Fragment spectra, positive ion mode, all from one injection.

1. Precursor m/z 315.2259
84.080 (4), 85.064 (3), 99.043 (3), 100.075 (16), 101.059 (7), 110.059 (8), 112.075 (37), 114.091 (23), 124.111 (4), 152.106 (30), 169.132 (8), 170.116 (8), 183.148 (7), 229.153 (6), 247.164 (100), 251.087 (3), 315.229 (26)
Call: Mass differences fit C5H8 to 247.164. Tentative formulas, best first: C16H31N2O4+ (score 0.72, explains 92%). Top candidate: [M+H]+ of C16H30N2O4. Under C16H31N2O4+: main product ions: 247.164 C11H23N2O4+, 229.153 C11H21N2O3+, 183.148 C10H19N2O+, 170.116 C9H16NO2+, 169.132 C9H17N2O+, 152.106 C9H14NO+, 114.091 C6H12NO+, 112.075 C6H10NO+, 110.059 C6H8NO+, 101.059 C5H9O2+, 100.075 C5H10NO+. tR 2.9 min.

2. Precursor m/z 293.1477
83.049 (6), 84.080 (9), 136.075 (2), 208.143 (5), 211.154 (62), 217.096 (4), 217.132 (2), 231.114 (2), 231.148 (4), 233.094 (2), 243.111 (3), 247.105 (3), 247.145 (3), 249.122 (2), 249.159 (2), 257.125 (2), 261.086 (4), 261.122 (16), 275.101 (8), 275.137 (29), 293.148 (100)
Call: Ion formula probably C15H21N2O4+. The call may need more than this one scan. tR 3.0 min.

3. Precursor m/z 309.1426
98.096 (6, C6H12N+), 120.080 (10, C8H10N+), 124.075 (6, C7H10NO+), 138.090 (8, C8H12NO+), 161.095 (5, C11H13O+), 162.090 (5, C10H12NO+), 166.085 (5, C9H12NO2+), 175.074 (7, C11H11O2+), 218.080 (5, C12H12NO3+ (loss of C3H9NO2)), 220.096 (5, C12H14NO3+ (loss of C3H7NO2)), 231.112 (34, C13H15N2O2+ (loss of C2H6O3)), 233.128 (7, C13H17N2O2+ (loss of C2H4O3)), 245.118 (5), 246.075 (6, C13H12NO4+ (loss of C2H9NO)), 246.111 (7, C14H16NO3+ (loss of CH5NO2)), 259.106 (9, C14H15N2O3+ (loss of CH6O2)), 263.098 (6), 263.136 (10, C14H19N2O3+ (loss of CH2O2)), 264.120 (5), 273.084 (5), 273.117 (6), 277.117 (44, C14H17N2O4+ (loss of CH4O)), 291.095 (27), 291.131 (28, C15H19N2O4+ (loss of H2O)), 291.168 (5), 292.080 (7), 292.117 (8, C15H18NO5+ (loss of NH3)), 309.143 (100, C15H21N2O5+ (precursor))
Call: Ion formula probably C15H21N2O5+. Confidence 0.89. tR 3.0 min.

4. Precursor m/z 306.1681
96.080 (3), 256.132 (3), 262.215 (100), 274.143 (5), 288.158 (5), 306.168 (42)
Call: The ion is C17H24NO4+. tR 3.0 min.

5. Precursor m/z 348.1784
79.054 (1, C6H7+), 83.049 (1, C5H7O+), 91.054 (2, C7H7+), 93.069 (1, C7H9+), 95.049 (1, C6H7O+), 105.069 (1, C8H9+), 107.049 (1, C7H7O+), 109.064 (1, C7H9O+), 117.069 (1, C9H9+), 119.085 (1, C9H11+), 121.064 (1, C8H9O+), 124.075 (15, C7H10NO+), 137.059 (1, C8H9O2+), 143.085 (1, C11H11+), 147.079 (1, C10H11O+), 155.069 (1, C8H11O3+), 161.096 (1, C11H13O+), 178.085 (8, C10H12NO2+), 207.100 (1, C12H15O3+), 285.097 (1), 295.116 (1), 304.191 (3), 313.126 (1), 316.135 (4), 330.141 (1), 330.178 (1), 331.134 (1), 348.179 (100, C19H26NO5+ (precursor))
Call: Ion formula probably C19H26NO5+. Confidence 0.65. tR 3.1 min.

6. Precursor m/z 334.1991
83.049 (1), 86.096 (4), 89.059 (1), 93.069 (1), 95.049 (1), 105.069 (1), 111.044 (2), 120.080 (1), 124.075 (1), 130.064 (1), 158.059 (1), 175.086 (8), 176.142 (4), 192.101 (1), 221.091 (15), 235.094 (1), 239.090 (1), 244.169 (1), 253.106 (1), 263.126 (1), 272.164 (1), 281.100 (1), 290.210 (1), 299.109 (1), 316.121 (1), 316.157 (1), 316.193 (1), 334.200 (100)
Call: By mass alone: 130.064 C9H8N+, 111.044 C6H7O2+, 86.096 C5H12N+, 83.049 C5H7O+. Commonly read as 86.096 (leucine or isoleucine immonium), though other structures fit. tR 3.1 min.

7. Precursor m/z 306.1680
86.059 (1, C4H8NO+), 96.080 (11, C6H10N+), 119.085 (2, C9H11+), 143.084 (1, C11H11+), 152.070 (1, C8H10NO2+), 173.059 (2, C11H9O2+), 177.090 (1, C11H13O2+), 191.069 (2, C11H11O3+), 200.142 (1, C14H18N+), 205.085 (3, C12H13O3+), 210.127 (1, C15H16N+ (loss of C2H8O4)), 214.085 (3), 228.137 (8, C15H18NO+ (loss of C2H6O3)), 246.146 (1, C15H20NO2+ (loss of C2H4O2)), 253.105 (1), 256.132 (10, C16H18NO2+ (loss of CH6O2)), 260.163 (5, C16H22NO2+ (loss of CH2O2)), 260.199 (5), 262.180 (2), 262.215 (19), 270.146 (1, C17H20NO2+ (loss of 2 H2O)), 273.134 (1), 274.142 (18, C16H20NO3+ (loss of CH4O)), 288.088 (1), 288.123 (4), 288.158 (15, C17H22NO3+ (loss of H2O)), 288.194 (3), 306.168 (100, C17H24NO4+ (precursor))
Call: Ion C17H24NO4+, likely [M+H]+ of C17H23NO4; structure open. Confidence 0.78. tR 3.1 min.
Possible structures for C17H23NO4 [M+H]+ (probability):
  COC1CC=C2CCN3CCCC4(O)COC(=O)C=C4C23C1: 24%
  COC1CC=C2CCN3CCCC4(CO)OC(=O)C=C4C23C1: 5%
  none of these: 71%

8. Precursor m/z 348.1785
79.054 (1, C6H7+), 91.054 (1, C7H7+), 93.069 (1, C7H9+), 95.048 (1, C6H7O+), 105.069 (1, C8H9+), 107.049 (1, C7H7O+), 117.069 (1, C9H9+), 119.085 (1, C9H11+), 121.064 (1, C8H9O+), 124.075 (14, C7H10NO+), 129.069 (1, C10H9+), 135.079 (1, C9H11O+), 136.075 (1, C8H10NO+), 137.059 (1, C8H9O2+), 143.085 (1, C11H11+), 147.079 (1, C10H11O+), 155.069 (1, C8H11O3+), 161.095 (1, C11H13O+), 178.085 (9, C10H12NO2+), 267.085 (1), 287.138 (1), 295.116 (1), 304.163 (1), 304.190 (6), 313.089 (1), 330.135 (1), 330.170 (1), 348.179 (100, C19H26NO5+ (precursor))
Call: Ion formula probably C19H26NO5+. Confidence 0.73. tR 3.2 min.

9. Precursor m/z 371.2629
100.075 (5, C5H10NO+ (piece *CCCCC(N)=O)), 100.111 (15, C6H14N+), 111.043 (8, C6H7O2+), 128.070 (18, C6H10NO2+ (piece *C(=O)CCCCC(N)=O)), 140.070 (5, C7H10NO2+), 182.153 (23, C11H20NO+), 209.163 (9, C12H21N2O+), 210.147 (100, C12H20NO2+), 227.174 (23, C12H23N2O2+ (piece *CCCCCCNC(=O)CCCCC(N)=O)), 228.158 (6, C12H22NO3+), 244.200 (19, C12H26N3O2+ (piece *NCCCCCCNC(=O)CCCCC(N)=O)), 336.226 (8, C18H30N3O3+ (loss of H2O + NH3)), 337.210 (29), 354.236 (36, C18H32N3O4+ (loss of NH3)), 371.263 (25, C18H35N4O4+ (precursor))
Call: Likely N'-[6-[(6-amino-6-oxohexanoyl)amino]hexyl]hexanediamide, NC(=O)CCCCC(=O)NCCCCCCNC(=O)CCCCC(N)=O (C18H34N4O4, [M+H]+). Confidence 0.76. tR 3.2 min.
Possible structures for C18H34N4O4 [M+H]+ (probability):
  N'-[6-[(6-amino-6-oxohexanoyl)amino]hexyl]hexanediamide, NC(=O)CCCCC(=O)NCCCCCCNC(=O)CCCCC(N)=O: 76%
  none of these: 24%

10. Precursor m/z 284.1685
89.059 (18, C4H9O2+), 117.054 (100, C5H9O3+), 133.085 (17, C6H13O3+), 161.080 (6), 267.142 (23, C11H23O7+ (loss of NH3))
Call: [M+NH4]+ of C11H22O7; best candidate, uncertain: COC(=O)COCCOCCOCCOCCO. Class: Carboxylic acids and derivatives. Confidence 0.69. tR 3.2 min.
Possible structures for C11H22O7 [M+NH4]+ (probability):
  COC(=O)COCCOCCOCCOCCO: 69%
  none of these: 31%

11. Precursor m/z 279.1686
86.096 (100, C5H12N+), 120.080 (9, C8H10N+), 166.085 (7, C9H12NO2+), 234.111 (5, C13H16NO3+ (loss of C2H7N)), 247.111 (5), 261.121 (5), 261.158 (6, C15H21N2O2+ (loss of H2O)), 279.168 (19, C15H23N2O3+ (precursor))
Call: Tentatively H-Leu-Phe-OH, CC(C)CC(N)C(=O)NC(Cc1ccccc1)C(=O)O or a related isomer (C15H22N2O3, [M+H]+). Class: Carboxylic acids and derivatives. Confidence 0.57. tR 3.3 min.
Possible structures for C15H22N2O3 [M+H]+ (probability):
  H-Leu-Phe-OH, CC(C)CC(N)C(=O)NC(Cc1ccccc1)C(=O)O: 26%
  H-Ile-Phe, CCC(C)C(N)C(=O)NC(Cc1ccccc1)C(=O)O: 7%
  none of these: 67%

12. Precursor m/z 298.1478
87.044 (3), 103.038 (17, C4H7O3+), 103.075 (19, C5H11O2+), 117.054 (100, C5H9O3+), 161.080 (5, C7H13O4+), 193.040 (3), 198.111 (4), 223.116 (9, C9H19O6+ (loss of C2H5NO2)), 234.111 (4), 235.116 (5, C10H19O6+ (loss of CH5NO2)), 239.046 (3), 248.090 (5), 252.120 (4), 262.107 (3), 280.082 (3), 280.117 (11), 280.153 (4), 280.189 (5), 281.122 (4)
Call: [M+NH4]+ of C11H20O8; best candidate, uncertain: COC(=O)COCCOCCOCCOCC(=O)O. Class: Carboxylic acids and derivatives. Confidence 0.55. tR 3.3 min.
Possible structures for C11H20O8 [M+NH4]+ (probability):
  COC(=O)COCCOCCOCCOCC(=O)O: 55%
  none of these: 45%

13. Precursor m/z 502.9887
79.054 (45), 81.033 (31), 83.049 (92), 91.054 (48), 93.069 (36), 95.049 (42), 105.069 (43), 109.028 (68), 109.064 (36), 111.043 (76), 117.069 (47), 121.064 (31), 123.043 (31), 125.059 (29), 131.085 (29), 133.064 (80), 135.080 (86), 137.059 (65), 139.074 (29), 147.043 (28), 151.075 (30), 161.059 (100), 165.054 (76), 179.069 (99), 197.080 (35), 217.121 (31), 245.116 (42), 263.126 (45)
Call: By mass alone: 151.075 C9H11O2+, 139.074 C8H11O2+, 137.059 C8H9O2+, 135.080 C9H11O+, 131.085 C10H11+, 125.059 C7H9O2+, 123.043 C7H7O2+, 121.064 C8H9O+, 117.069 C9H9+, 111.043 C6H7O2+, 109.064 C7H9O+, 109.028 C6H5O2+, 105.069 C8H9+, 95.049 C6H7O+, 93.069 C7H9+, 91.054 C7H7+, 83.049 C5H7O+, 81.033 C5H5O+, 79.054 C6H7+. Commonly read as 91.054 (benzyl or tropylium), though other structures fit. tR 3.4 min.

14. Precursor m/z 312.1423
85.064 (10, C5H9O+), 87.044 (7, C4H7O2+), 89.059 (100, C4H9O2+), 100.075 (7, C5H10NO+), 100.111 (17, C6H14N+), 103.075 (31, C5H11O2+), 133.085 (53, C6H13O3+), 147.101 (23, C7H15O3+), 151.096 (16, C6H15O4+), 162.090 (24, C10H12NO+), 165.111 (9, C7H17O4+), 191.127 (13, C9H19O4+), 196.132 (13, C11H18NO2+), 209.137 (14), 220.096 (9, C12H14NO3+ (loss of C3H8O3)), 234.111 (23, C13H16NO3+ (loss of C2H6O3)), 248.090 (12, C13H14NO4+ (loss of C2H8O2)), 248.125 (9), 266.101 (13, C13H16NO5+ (loss of C2H6O)), 266.137 (7, C14H20NO4+ (loss of CH2O2)), 267.179 (83), 276.086 (12), 276.122 (12), 280.117 (10), 294.096 (26), 294.132 (85, C15H20NO5+ (loss of H2O)), 294.168 (9), 312.142 (47, C15H22NO6+ (precursor))
Call: Ion C15H22NO6+, likely [M+H]+ of C15H21NO6; structure open. Confidence 0.78. tR 3.4 min.

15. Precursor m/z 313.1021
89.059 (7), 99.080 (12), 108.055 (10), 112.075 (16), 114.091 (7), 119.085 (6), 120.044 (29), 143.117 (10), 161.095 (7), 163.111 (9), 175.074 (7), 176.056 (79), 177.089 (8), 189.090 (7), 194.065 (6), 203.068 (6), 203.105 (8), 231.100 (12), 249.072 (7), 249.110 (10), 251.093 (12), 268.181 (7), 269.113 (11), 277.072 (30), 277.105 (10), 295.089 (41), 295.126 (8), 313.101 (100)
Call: Likely Pteroic acid, Nc1nc(O)c2nc(CNc3ccc(C(=O)O)cc3)cnc2n1 or a close isomer (C14H12N6O3, [M+H]+). tR 3.4 min.

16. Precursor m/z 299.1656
79.054 (4, C6H7+), 81.070 (21, C6H9+), 83.085 (5, C6H11+), 91.054 (4, C7H7+), 93.069 (17, C7H9+), 95.085 (12, C7H11+), 105.069 (5, C8H9+), 107.085 (14, C8H11+), 109.100 (4, C8H13+), 119.015 (4, C4H7O2S+), 119.085 (5, C9H11+), 121.064 (6, C8H9O+), 121.100 (9, C9H13+), 123.116 (23, C9H15+), 131.015 (7, C5H7O2S+), 131.085 (6, C10H11+), 135.080 (6, C9H11O+), 141.072 (27, C8H13S+), 143.015 (12, C6H7O2S+), 145.100 (6, C11H13+), 149.132 (4, C11H17+), 163.074 (8, C10H11O2+), 163.147 (5, C12H19+), 173.131 (19, C13H17+), 187.147 (6, C14H19+), 233.152 (4, C15H21O2+ (loss of CH6OS)), 235.094 (4), 299.166 (100, C16H27O3S+ (precursor))
Call: Ion formula probably C16H27O3S+. A better scan would help confirm this. Confidence 0.74. tR 3.4 min.

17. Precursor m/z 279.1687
86.096 (6, C5H12N+), 120.080 (100, C8H10N+), 132.101 (3), 279.168 (13, C15H23N2O3+ (precursor))
Call: Tentatively H-Phe-Leu-OH, CC(C)CC(NC(=O)C(N)Cc1ccccc1)C(=O)O or a related isomer (C15H22N2O3, [M+H]+). Class: Carboxylic acids and derivatives. Confidence 0.53. tR 3.5 min.

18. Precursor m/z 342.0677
96.080 (7, C6H10N+), 97.083 (4), 114.091 (6, C6H12NO+), 115.094 (4), 144.056 (6), 158.072 (100, C11H10O+•), 159.079 (83, C11H11O+), 160.087 (18, C11H12O+•), 182.153 (5, C11H20NO+), 198.974 (35, C8H8BrO+), 204.077 (41, C12H12O3+•), 209.163 (5), 210.167 (10), 211.170 (10), 214.969 (12, C8H8BrO2+), 228.177 (4), 229.179 (5), 236.989 (13, C11H10BrO+), 264.984 (7, C12H10BrO2+ (loss of C3H11NO)), 282.994 (83, C12H12BrO3+ (loss of C3H9N)), 322.247 (4), 324.106 (4), 324.252 (45), 342.068 (26, C15H21BrNO3+ (precursor))
Call: Ion formula probably C15H21BrNO3+. Confidence 0.65. tR 3.5 min.

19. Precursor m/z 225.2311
84.080 (14, C5H10N+), 86.096 (12, C5H12N+), 93.069 (6, C7H9+), 95.048 (6), 99.043 (7), 105.069 (8, C8H9+), 107.085 (7, C8H11+), 109.064 (10), 119.085 (9, C9H11+), 121.100 (5, C9H13+), 123.080 (10), 133.100 (6), 137.095 (6), 138.127 (13, C9H16N+ (loss of C5H13N)), 140.142 (26, C9H18N+ (loss of C5H11N)), 147.079 (10), 151.074 (8), 154.158 (69, C10H20N+ (loss of C4H9N)), 157.169 (8, C9H21N2+ (loss of C5H8)), 161.095 (10), 165.090 (9), 179.069 (7), 179.105 (8), 189.089 (6), 207.097 (10), 207.135 (6), 208.205 (13, C14H26N+ (loss of NH3)), 225.231 (100, C14H29N2+ (precursor))
Call: Ion C14H29N2+, likely [M+H]+ of C14H28N2; structure open. Confidence 0.81. tR 3.6 min.

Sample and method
Source given for the study: environmental samples
Instrument: Q Exactive
Preparation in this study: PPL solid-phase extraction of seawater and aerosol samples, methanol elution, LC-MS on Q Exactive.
Material: seawater dissolved organic matter
Time: bloom 3
Extract: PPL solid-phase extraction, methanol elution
Study: IIN - MART2018 Sea Spray Aerosol
